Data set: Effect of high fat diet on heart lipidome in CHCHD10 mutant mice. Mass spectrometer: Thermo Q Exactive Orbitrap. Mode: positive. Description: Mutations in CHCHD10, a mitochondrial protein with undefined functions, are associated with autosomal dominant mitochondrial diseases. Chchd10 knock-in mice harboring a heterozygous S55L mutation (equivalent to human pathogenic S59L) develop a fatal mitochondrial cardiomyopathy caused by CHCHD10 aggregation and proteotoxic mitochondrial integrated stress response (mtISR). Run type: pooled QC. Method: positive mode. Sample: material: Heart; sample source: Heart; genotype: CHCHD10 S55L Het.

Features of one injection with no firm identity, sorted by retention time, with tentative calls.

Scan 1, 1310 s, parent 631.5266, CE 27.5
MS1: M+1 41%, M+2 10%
strong (>30%): 57.0702 [C4H9+] 71.0855 [C5H11+] 81.0698 [C6H9+] 83.0854 [C6H11+] 85.1012 [C6H13+] 95.0857 [C7H11+] 102.1276 109.1009 [C8H13+] 121.1010 [C9H13+] 123.1165 [C9H15+] 264.2685 315.2688 [C22H35O+] 339.2888 [C21H39O3+] 389.3040
medium (5-30%): 57.0338 [C3H5O+] 67.0544 [C5H7+] 69.0700 [C5H9+] 75.0439 [C3H7O2+] 93.0699 [C7H9+] 95.0911 97.1009 [C7H13+] 107.0862 [C8H11+] 111.1164 [C8H15+] 135.1168 [C10H15+] 159.1167 [C12H15+] 161.1312 173.1323 [C13H17+] 262.2493 263.2559 265.2724 297.2564 [C22H33+] 327.2888 [C20H39O3+] 361.2693 372.9378 551.9907 613.6060
-> Tentative composition C38H72NaO5+.

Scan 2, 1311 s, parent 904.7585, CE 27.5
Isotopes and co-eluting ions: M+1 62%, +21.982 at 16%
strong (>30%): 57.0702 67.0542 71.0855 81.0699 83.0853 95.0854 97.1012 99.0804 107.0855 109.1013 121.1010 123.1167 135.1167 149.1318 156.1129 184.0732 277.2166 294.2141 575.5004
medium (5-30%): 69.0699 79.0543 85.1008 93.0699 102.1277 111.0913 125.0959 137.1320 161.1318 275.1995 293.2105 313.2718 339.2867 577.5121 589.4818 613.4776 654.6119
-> Low-mass fragments fit 161.1318 C12H17+, 156.1129 C7H14N3O+, 149.1318 C11H17+, 137.1320 C10H17+, 135.1167 C10H15+, 125.0959 C8H13O+, 123.1167 C9H15+, 121.1010 C9H13+, 111.0913 C6H11N2+, 109.1013 C8H13+, 107.0855 C8H11+, 102.1277 C6H16N+, 99.0804 C6H11O+, 97.1012 C7H13+, 95.0854 C7H11+, 93.0699 C7H9+, 85.1008 C6H13+, 83.0853 C6H11+, 81.0699 C6H9+, 79.0543 C6H7+, 71.0855 C5H11+, 69.0699 C5H9+, 67.0542 C5H7+, 57.0702 C4H9+.

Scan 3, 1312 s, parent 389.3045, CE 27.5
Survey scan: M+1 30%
strong (>30%): 67.0543 [C5H7+] 71.0855 [C5H11+] 81.0698 [C6H9+] 93.0698 [C7H9+] 95.0855 [C7H11+] 121.1009 [C9H13+] 129.0544 [C6H9O3+] 147.0649 148.0681 389.3043 [C25H41O3+ (precursor)]
medium (5-30%): 55.0546 [C4H7+] 57.0338 [C3H5O+] 57.0702 [C4H9+] 69.0701 [C5H9+] 79.0543 [C6H7+] 83.0854 [C6H11+] 91.0540 [C7H7+] 101.0595 [C5H9O2+] 102.0627 105.0697 [C8H9+] 107.0854 [C8H11+] 109.1012 [C8H13+] 111.0439 [C6H7O2+] 117.0696 [C9H9+] 119.0857 [C9H11+] 130.0579 131.0854 [C10H11+] 133.1007 [C10H13+] 135.1167 [C10H15+] 145.1010 [C11H13+] 149.0227 [C8H5O3+] 297.2557
weak (<5%): 98.9840 99.0803 [C6H11O+] 159.1168 [C12H15+] 161.1324 [C12H17+]
-> Ion formula C25H41O3+; adduct and structure open.

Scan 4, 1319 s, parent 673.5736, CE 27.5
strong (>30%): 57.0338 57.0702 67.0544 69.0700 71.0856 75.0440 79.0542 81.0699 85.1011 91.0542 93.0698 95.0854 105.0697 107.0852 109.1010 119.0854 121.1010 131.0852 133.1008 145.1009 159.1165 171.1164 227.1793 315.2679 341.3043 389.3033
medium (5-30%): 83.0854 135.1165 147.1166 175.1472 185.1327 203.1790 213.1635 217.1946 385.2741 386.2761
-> Candidate ion formulas, none certain: C43H77O5+, score 0.66. If right, neutral C43H76O5, [M+H]+. Assuming C43H77O5+: fragment formulas: 389.3033 C25H41O3+, 341.3043 C21H41O3+, 315.2679 C22H35O+, 227.1793 C17H23+, 217.1946 C16H25+, 213.1635 C16H21+, 203.1790 C15H23+, 185.1327 C14H17+, 175.1472 C13H19+, 171.1164 C13H15+, 159.1165 C12H15+, 147.1166 C11H15+, 145.1009 C11H13+, 135.1165 C10H15+, 133.1008 C10H13+, 131.0852 C10H11+, 121.1010 C9H13+, 119.0854 C9H11+, 109.1010 C8H13+, 107.0852 C8H11+, 105.0697 C8H9+, 95.0854 C7H11+, 93.0698 C7H9+, 91.0542 C7H7+, 85.1011 C6H13+, 83.0854 C6H11+, 81.0699 C6H9+, 79.0542 C6H7+, 75.0440 C3H7O2+, 71.0856 C5H11+, 69.0700 C5H9+, 67.0544 C5H7+, 57.0702 C4H9+, 57.0338 C3H5O+. The spectrum may be mixed.

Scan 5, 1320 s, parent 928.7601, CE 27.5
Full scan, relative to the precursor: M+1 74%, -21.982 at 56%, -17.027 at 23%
strong (>30%): 293.2105 [C18H29O3+]
medium (5-30%): 69.0699 [C5H9+] 71.0856 [C5H11+] 81.0698 [C6H9+] 83.0855 [C6H11+] 95.0855 [C7H11+] 99.0802 [C6H11O+] 109.1009 [C8H13+] 121.1010 [C9H13+] 135.1165 [C10H15+] 275.1999 [C18H27O2+] 601.5196 [C39H69O4+] 629.4777 [C39H65O6+] 631.4886
weak (<5%): 67.0544 [C5H7+] 93.0699 [C7H9+]
-> Tentative composition C57H102NO8+.

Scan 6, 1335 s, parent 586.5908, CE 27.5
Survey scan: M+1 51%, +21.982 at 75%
strong (>30%): 264.2680 [C18H34N+]
medium (5-30%): 313.2725
-> Ion C40H76NO+, likely [M+H-2H2O]+ of C40H79NO3; structure open. Class: Sphingolipids.

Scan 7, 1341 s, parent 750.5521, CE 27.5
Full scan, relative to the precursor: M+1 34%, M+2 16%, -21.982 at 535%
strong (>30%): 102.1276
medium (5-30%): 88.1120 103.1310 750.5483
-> Low-mass fragments fit 102.1276 C6H16N+, 88.1120 C5H14N+.

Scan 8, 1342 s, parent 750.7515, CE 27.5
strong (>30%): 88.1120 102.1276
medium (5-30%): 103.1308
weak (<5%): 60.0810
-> Low-mass fragments fit 102.1276 C6H16N+, 88.1120 C5H14N+. The spectrum may be mixed.

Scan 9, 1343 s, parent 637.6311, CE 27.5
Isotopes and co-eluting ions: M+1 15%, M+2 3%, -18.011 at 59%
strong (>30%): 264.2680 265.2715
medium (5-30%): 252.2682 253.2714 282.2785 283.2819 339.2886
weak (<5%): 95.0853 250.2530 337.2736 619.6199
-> Lipid Cer 41:1;O2 (C41H81NO3, [M+H]+); chains and positions are not fixed. The selected precursor is its M+1 isotope peak.

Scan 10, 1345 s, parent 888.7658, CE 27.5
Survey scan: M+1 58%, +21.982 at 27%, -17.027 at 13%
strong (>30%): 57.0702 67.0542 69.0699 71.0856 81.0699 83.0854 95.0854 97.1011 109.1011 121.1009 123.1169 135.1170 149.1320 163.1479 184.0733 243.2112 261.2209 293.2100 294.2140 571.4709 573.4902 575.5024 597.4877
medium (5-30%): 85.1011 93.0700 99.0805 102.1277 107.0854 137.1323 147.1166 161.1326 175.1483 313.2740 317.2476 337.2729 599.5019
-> Low-mass fragments fit 163.1479 C12H19+, 161.1326 C12H17+, 149.1320 C11H17+, 147.1166 C11H15+, 137.1323 C10H17+, 135.1170 C10H15+, 123.1169 C9H15+, 121.1009 C9H13+, 109.1011 C8H13+, 107.0854 C8H11+, 102.1277 C6H16N+, 99.0805 C6H11O+, 97.1011 C7H13+, 95.0854 C7H11+, 93.0700 C7H9+, 85.1011 C6H13+, 83.0854 C6H11+, 81.0699 C6H9+, 71.0856 C5H11+, 69.0699 C5H9+, 67.0542 C5H7+, 57.0702 C4H9+.

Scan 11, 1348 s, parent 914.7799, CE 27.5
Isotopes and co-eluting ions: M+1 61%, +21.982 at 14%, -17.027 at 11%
strong (>30%): 67.0543 [C5H7+] 69.0699 [C5H9+] 81.0698 [C6H9+] 83.0854 [C6H11+] 95.0854 [C7H11+] 97.1010 [C7H13+] 107.0853 [C8H11+] 109.1010 [C8H13+] 121.1011 [C9H13+] 123.1164 [C9H15+] 135.1167 [C10H15+] 149.1323 [C11H17+] 243.2103 [C18H27+] 261.2212 [C18H29O+] 293.2096 [C18H29O3+] 339.2890 [C21H39O3+] 597.4897 599.5032 [C39H67O4+] 601.5175 [C39H69O4+]
medium (5-30%): 57.0701 [C4H9+] 71.0855 [C5H11+] 79.0540 [C6H7+] 93.0698 [C7H9+] 99.0802 [C6H11O+] 105.0699 [C8H9+] 119.0853 [C9H11+] 133.1008 [C10H13+] 137.1321 [C10H17+] 147.1167 [C11H15+] 161.1321 [C12H17+] 163.1478 [C12H19+] 175.1475 [C13H19+] 245.2249 263.2362 [C18H31O+] 317.2468 [C21H33O2+] 337.2741 [C21H37O3+]
-> Tentative composition C57H104NO7+.

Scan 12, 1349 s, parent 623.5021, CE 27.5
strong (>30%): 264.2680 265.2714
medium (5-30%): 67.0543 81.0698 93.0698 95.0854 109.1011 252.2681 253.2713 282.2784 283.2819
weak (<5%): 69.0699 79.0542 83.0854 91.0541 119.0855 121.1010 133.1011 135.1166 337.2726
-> Low-mass fragments fit 109.1011 C8H13+, 95.0854 C7H11+, 93.0698 C7H9+, 81.0698 C6H9+, 67.0543 C5H7+. The spectrum may be mixed.

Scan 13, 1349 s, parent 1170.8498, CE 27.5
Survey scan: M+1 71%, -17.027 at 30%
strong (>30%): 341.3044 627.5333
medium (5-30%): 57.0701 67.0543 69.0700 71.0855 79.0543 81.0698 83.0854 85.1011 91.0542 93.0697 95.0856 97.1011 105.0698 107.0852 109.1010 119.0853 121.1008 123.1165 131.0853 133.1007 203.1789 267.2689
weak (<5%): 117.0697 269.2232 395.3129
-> Low-mass fragments fit 133.1007 C10H13+, 131.0853 C10H11+, 123.1165 C9H15+, 121.1008 C9H13+, 119.0853 C9H11+, 109.1010 C8H13+, 107.0852 C8H11+, 105.0698 C8H9+, 97.1011 C7H13+, 95.0856 C7H11+, 93.0697 C7H9+, 91.0542 C7H7+, 85.1011 C6H13+, 83.0854 C6H11+, 81.0698 C6H9+, 79.0543 C6H7+, 71.0855 C5H11+, 69.0700 C5H9+, 67.0543 C5H7+, 57.0701 C4H9+.

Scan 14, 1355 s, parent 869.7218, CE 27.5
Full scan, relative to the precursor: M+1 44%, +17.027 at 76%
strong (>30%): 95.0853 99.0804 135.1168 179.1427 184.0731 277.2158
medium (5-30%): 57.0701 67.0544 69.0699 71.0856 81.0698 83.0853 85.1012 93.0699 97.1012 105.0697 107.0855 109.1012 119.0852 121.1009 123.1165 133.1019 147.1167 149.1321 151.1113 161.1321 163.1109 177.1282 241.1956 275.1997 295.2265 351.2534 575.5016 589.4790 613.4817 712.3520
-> Low-mass fragments fit 161.1321 C12H17+, 151.1113 C10H15O+, 149.1321 C11H17+, 147.1167 C11H15+, 135.1168 C10H15+, 123.1165 C9H15+, 121.1009 C9H13+, 119.0852 C9H11+, 109.1012 C8H13+, 107.0855 C8H11+, 105.0697 C8H9+, 99.0804 C6H11O+, 97.1012 C7H13+, 95.0853 C7H11+, 93.0699 C7H9+, 85.1012 C6H13+, 83.0853 C6H11+, 81.0698 C6H9+, 71.0856 C5H11+, 69.0699 C5H9+, 67.0544 C5H7+, 57.0701 C4H9+.

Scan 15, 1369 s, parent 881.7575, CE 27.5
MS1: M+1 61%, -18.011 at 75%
strong (>30%): 67.0544 [C5H7+] 69.0698 [C5H9+] 81.0699 [C6H9+] 83.0854 [C6H11+] 88.1121 95.0856 [C7H11+] 97.1010 [C7H13+] 102.1275 109.1009 [C8H13+] 121.1011 [C9H13+] 135.1164 [C10H15+] 261.2211 [C18H29O+] 339.2881 [C21H39O3+] 543.4781 [C36H63O3+] 599.4993 [C37H68NaO4+]
medium (5-30%): 57.0703 [C4H9+] 71.0855 [C5H11+] 79.0540 [C6H7+] 93.0699 [C7H9+] 107.0854 [C8H11+] 111.1163 [C8H15+] 123.1167 [C9H15+] 133.1009 [C10H13+] 147.1168 [C11H15+] 149.1324 [C11H17+] 173.1324 [C13H17+] 184.0734 243.2103 [C18H27+] 317.2454 [C19H34NaO2+] 513.8236 525.4635 [C34H62NaO2+] 598.7277 603.5348 [C39H71O4+] 655.2297 721.9982 881.7604 [C55H102NaO6+ (precursor)]
-> Tentative composition C55H102NaO6+.

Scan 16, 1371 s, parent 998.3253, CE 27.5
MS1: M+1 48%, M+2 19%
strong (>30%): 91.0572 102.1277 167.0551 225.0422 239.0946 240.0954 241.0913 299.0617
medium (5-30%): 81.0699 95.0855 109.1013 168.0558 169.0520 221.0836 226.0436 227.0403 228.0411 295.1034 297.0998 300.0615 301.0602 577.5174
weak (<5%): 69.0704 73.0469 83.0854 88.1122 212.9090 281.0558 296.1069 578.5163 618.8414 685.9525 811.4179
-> Low-mass fragments fit 109.1013 C8H13+, 102.1277 C6H16N+, 95.0855 C7H11+, 81.0699 C6H9+.
